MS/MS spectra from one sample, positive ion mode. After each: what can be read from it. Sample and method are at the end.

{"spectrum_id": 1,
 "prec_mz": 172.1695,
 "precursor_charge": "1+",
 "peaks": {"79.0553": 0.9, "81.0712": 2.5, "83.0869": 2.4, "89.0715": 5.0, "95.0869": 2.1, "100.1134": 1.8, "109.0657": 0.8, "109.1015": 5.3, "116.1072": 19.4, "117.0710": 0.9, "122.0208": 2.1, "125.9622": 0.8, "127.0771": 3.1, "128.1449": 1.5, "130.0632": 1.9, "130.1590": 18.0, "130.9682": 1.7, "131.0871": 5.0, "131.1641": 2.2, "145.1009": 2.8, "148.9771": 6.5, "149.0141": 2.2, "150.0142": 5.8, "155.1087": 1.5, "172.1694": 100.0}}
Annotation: Precursor loses C2H2O to 130.1590, C4H8 to 116.1072. C10H22NO+; most likely C10H21NO as [M+H]+. No structure assigned. A better scan would help confirm this. Estimated probability 0.89. tR 251 s.

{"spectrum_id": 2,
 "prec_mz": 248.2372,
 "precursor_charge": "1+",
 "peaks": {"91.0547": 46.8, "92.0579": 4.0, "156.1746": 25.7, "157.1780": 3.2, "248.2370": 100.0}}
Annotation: Main product ions: 156.1746 C10H22N+, 91.0547 C7H7+. C17H30N+; most likely C17H30N as [M]+. No structure assigned. Likely class: Benzene and substituted derivatives. Estimated probability 0.72. tR 252 s.
Possible structures for C17H30N [M]+ (probability): Benzyl-dimethyl-octylammonium, CCCCCCCC[N+](C)(C)Cc1ccccc1, p=20%; something else, p=80%

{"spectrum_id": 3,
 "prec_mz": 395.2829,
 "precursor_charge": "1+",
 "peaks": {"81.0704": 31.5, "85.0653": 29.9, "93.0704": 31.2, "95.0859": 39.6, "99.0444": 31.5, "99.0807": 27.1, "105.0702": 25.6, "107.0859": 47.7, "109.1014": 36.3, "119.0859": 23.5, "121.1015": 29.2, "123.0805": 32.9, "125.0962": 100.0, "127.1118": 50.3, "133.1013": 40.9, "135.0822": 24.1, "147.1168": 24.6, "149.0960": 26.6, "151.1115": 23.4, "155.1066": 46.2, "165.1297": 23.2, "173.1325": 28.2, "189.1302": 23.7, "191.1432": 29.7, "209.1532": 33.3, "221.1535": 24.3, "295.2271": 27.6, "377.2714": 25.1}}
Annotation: Candidate ion formulas, none certain: C20H43O5S+ 0.54. Top candidate: [M+H]+ of C20H42O5S. If C20H43O5S+: fragments: 155.1066 C9H15O2+, 127.1118 C8H15O+, 125.0962 C8H13O+, 107.0859 C8H11+. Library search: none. tR 252 s.

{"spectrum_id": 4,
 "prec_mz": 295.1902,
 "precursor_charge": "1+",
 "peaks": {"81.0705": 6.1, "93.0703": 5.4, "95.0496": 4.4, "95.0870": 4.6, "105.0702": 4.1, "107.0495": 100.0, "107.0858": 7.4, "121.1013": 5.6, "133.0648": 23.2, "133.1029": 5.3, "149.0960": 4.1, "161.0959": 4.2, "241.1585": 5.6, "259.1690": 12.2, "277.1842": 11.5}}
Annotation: Precursor loses 2 H2O to 259.1690. Peaks explained: 259.1690 C17H23O2+, 241.1585 C17H21O+, 133.0648 C9H9O+, 107.0858 C8H11+, 107.0495 C7H7O+, 81.0705 C6H9+. C17H27O4+; most likely C17H26O4 as [M+H]+. No structure assigned. Estimated probability 0.88. tR 252 s.

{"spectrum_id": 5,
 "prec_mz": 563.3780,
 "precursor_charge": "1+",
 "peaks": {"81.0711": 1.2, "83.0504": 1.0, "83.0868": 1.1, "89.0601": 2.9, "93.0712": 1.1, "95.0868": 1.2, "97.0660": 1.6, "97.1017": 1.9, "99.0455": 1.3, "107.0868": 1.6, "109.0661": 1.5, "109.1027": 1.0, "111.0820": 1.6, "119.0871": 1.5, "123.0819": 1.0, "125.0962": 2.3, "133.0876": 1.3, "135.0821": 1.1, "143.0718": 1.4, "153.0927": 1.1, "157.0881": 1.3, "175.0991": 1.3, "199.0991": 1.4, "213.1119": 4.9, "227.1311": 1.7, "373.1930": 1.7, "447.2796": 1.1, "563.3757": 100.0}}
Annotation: Ion formula probably C27H56NaO10+. Another ion of the same compound would help confirm this. tR 253 s.

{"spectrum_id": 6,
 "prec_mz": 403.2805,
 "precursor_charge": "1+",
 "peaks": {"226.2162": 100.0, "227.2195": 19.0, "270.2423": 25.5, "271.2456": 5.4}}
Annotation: Fragment formulas: 270.2423 C16H32NO2+, 226.2162 C14H28NO+. Ion formula probably C20H39N2O6+. Likely class: Carboxylic acids and derivatives. Estimated probability 0.67. tR 253 s.
Possible structures for C20H38N2O6 [M+H]+ (probability): CCCCCCCCCCCC(=O)N(CCO)CCN(CC(=O)O)CC(=O)O, p=28%; CCCCCCCCCCCC(=O)NCCN(CCOCC(=O)O)CC(=O)O, p=10%; something else, p=62%

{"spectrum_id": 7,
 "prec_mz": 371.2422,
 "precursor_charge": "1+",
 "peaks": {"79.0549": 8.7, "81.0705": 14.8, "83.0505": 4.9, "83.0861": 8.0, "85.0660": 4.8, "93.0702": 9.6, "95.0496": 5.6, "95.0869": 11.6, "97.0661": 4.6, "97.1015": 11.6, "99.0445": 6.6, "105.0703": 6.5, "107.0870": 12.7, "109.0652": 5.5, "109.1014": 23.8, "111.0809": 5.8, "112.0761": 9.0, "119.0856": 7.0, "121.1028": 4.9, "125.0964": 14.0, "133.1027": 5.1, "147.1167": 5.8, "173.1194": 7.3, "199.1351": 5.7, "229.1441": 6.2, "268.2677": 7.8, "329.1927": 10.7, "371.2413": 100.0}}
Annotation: Ion formula probably C18H36NaO6+. A better scan would help confirm this. Estimated probability 0.59. tR 253 s.

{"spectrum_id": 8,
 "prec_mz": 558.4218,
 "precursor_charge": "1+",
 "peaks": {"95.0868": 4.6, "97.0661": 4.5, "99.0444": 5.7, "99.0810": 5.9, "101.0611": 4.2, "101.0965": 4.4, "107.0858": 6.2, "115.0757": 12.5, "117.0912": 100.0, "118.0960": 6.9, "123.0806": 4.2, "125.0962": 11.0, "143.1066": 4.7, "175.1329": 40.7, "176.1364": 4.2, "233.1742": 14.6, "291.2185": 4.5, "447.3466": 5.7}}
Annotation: Peaks explained: 233.1742 C12H25O4+, 175.1329 C9H19O3+, 117.0912 C6H13O2+. [M+NH4]+ of C27H56O10, probably PPG (9), CC(O)COC(C)COC(C)COC(C)COC(C)COC(C)COC(C)COC(C)COC(C)CO. Estimated probability 0.82. tR 254 s.
Possible structures for C27H56O10 [M+NH4]+ (probability): PPG (9), CC(O)COC(C)COC(C)COC(C)COC(C)COC(C)COC(C)COC(C)COC(C)CO, p=82%; something else, p=18%

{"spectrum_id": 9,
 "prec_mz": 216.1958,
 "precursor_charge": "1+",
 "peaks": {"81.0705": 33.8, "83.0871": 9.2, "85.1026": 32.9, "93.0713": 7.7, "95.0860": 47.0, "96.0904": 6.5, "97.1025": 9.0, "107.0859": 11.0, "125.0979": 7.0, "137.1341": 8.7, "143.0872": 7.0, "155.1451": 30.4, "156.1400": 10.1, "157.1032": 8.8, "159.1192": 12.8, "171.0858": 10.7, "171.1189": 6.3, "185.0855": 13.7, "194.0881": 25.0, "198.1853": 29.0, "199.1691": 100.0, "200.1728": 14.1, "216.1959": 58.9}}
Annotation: Precursor loses NH3 to 199.1691, H2O to 198.1853. C12H26NO2+; most likely C12H25NO2 as [M+H]+. No structure assigned. A better scan would help confirm this. Estimated probability 0.73. tR 255 s.
Possible structures for C12H25NO2 [M+H]+ (probability): NAE 10:0, CCCCCCCCCC(=O)NCCO, p=35%; 2-aminoethyl decanoate, CCCCCCCCCC(=O)OCCN, p=6%; something else, p=59%

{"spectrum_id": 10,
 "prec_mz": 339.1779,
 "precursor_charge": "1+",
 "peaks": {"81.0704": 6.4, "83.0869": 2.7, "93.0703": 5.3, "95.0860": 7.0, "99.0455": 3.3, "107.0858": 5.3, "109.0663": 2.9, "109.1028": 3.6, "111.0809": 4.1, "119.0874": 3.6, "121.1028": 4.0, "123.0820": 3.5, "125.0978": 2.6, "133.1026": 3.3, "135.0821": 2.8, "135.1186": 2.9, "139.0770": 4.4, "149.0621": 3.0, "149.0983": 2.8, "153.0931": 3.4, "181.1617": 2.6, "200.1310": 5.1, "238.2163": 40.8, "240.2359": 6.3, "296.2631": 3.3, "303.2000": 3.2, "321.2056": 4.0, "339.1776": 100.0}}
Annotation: Ion formula C16H28NaO6+; adduct and structure open. Another ion of the same compound would help confirm this. tR 256 s.

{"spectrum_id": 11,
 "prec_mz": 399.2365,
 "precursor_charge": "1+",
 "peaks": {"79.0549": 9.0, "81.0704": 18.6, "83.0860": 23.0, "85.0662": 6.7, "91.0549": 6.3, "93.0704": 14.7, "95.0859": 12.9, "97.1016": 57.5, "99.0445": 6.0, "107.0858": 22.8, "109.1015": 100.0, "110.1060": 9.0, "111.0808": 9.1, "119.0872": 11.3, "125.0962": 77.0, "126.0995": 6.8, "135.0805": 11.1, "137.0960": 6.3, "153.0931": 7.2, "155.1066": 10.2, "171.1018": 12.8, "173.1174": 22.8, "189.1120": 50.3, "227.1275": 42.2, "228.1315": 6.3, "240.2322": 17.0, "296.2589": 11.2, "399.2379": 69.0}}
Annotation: Fragment formulas: 189.1120 C9H17O4+, 125.0962 C8H13O+, 109.1015 C8H13+, 97.1016 C7H13+. C21H35O7+; most likely C21H34O7 as [M+H]+. No structure assigned. Estimated probability 0.72. tR 261 s.

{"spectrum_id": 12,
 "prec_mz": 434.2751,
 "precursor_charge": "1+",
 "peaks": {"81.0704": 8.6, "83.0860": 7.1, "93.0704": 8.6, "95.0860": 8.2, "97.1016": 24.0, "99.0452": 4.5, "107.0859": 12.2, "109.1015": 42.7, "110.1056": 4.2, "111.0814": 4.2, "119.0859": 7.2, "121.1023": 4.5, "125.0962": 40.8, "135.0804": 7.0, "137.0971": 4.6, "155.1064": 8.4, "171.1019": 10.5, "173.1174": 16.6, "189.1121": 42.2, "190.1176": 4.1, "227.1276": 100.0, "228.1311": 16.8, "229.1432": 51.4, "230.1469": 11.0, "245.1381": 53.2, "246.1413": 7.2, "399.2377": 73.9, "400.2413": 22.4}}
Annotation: Precursor loses H2O + NH3 to 399.2377. Assigned ions: 399.2377 C21H35O7+, 245.1381 C12H21O5+, 227.1276 C12H19O4+. C21H40NO8+; most likely C21H36O8 as [M+NH4]+. No structure assigned. Estimated probability 0.99. tR 261 s.

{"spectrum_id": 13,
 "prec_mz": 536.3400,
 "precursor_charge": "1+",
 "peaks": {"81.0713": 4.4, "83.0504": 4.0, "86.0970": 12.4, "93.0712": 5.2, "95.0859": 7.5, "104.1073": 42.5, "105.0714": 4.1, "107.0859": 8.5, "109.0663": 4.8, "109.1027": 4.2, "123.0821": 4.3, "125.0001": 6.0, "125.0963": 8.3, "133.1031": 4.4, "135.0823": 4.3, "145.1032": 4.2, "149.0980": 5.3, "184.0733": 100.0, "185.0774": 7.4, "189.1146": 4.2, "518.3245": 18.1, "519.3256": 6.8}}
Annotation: Low-mass fragments fit 107.0859 C8H11+, 104.1073 C5H14NO+, 86.0970 C5H12N+. Possible markers: 104.1073 (choline). Formula: undetermined. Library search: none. tR 261 s.

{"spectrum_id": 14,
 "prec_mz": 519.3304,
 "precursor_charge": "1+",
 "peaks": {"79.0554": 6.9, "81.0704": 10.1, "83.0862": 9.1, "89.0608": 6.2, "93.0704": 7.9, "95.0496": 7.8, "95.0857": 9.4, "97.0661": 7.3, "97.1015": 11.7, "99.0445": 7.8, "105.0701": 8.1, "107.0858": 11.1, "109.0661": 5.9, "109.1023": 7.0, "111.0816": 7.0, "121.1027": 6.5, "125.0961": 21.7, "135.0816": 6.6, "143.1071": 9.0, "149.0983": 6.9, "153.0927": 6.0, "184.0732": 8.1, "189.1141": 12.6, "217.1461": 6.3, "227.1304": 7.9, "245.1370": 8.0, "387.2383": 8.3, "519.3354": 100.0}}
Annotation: Low-mass fragments fit 107.0858 C8H11+, 97.1015 C7H13+, 81.0704 C6H9+. Formula: undetermined. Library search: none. tR 262 s.

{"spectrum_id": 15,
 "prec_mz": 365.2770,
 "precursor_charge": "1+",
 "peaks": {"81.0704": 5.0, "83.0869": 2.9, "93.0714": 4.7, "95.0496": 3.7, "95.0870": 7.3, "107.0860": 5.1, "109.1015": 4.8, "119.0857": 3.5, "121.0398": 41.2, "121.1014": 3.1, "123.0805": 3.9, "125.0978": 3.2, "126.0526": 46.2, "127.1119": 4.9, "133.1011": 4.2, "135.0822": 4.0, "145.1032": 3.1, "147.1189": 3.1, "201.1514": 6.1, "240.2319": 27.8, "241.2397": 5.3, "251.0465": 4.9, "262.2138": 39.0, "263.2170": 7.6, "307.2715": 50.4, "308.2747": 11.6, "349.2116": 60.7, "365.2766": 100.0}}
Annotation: Ion formula probably C19H38N2NaO3+. A better scan would help confirm this. Estimated probability 0.87. tR 262 s.

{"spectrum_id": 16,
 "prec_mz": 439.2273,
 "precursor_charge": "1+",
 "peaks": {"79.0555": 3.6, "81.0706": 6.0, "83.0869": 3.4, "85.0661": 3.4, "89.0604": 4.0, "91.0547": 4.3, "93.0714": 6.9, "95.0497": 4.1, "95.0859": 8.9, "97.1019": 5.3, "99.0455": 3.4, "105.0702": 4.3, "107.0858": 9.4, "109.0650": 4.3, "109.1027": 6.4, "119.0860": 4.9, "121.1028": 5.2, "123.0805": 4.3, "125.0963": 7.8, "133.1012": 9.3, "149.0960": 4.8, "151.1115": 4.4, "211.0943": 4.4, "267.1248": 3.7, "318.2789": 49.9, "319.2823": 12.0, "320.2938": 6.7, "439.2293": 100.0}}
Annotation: Low-mass fragments fit 133.1012 C10H13+, 107.0858 C8H11+, 95.0859 C7H11+. Formula: undetermined. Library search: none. tR 262 s.

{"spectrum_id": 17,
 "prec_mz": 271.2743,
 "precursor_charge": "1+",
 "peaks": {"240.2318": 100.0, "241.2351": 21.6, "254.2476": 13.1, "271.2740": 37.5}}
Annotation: Precursor loses NH3 to 254.2476, CH5N to 240.2318. Fragment formulas: 254.2476 C16H32NO+, 240.2318 C15H30NO+. Tentatively N-[3-(methylamino)propyl]dodecanamide, CCCCCCCCCCCC(=O)NCCCNC or a related isomer (C16H34N2O, [M+H]+). Estimated probability 0.66. tR 263 s.
Possible structures for C16H34N2O [M+H]+ (probability): N-[3-(methylamino)propyl]dodecanamide, CCCCCCCCCCCC(=O)NCCCNC, p=66%; something else, p=34%

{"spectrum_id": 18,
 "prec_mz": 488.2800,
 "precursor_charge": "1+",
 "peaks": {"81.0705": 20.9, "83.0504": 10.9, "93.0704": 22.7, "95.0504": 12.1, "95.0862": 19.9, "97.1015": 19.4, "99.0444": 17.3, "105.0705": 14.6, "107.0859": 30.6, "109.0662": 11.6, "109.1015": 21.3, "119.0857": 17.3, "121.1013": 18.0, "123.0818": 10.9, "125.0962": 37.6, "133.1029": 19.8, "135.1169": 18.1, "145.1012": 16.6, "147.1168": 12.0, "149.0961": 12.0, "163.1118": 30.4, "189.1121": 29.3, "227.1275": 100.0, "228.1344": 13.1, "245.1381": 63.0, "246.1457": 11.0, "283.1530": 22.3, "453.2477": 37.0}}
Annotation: Low-mass fragments fit 125.0962 C8H13O+, 107.0859 C8H11+, 93.0704 C7H9+. Formula: undetermined. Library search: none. tR 264 s.

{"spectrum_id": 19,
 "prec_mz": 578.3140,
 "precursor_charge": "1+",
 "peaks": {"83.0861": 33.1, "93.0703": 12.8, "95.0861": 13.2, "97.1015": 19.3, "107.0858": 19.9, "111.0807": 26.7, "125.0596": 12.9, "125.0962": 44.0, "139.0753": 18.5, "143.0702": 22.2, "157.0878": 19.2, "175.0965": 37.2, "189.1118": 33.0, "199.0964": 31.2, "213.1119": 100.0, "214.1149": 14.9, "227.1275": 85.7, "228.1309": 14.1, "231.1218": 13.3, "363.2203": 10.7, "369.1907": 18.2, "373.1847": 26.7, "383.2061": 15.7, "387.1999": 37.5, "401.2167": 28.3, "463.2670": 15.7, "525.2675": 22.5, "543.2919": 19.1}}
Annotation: Ion formula probably C27H48NO12+. A better scan would help confirm this. Estimated probability 0.71. tR 265 s.

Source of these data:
Species named by the depositors: Bike
Instrument: Q Exactive
Study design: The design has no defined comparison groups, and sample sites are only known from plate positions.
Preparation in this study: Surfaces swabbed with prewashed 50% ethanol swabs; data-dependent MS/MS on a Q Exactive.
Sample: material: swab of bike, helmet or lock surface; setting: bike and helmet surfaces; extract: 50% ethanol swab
Study: Wide MS Course Human Habitat Group 1
Accession: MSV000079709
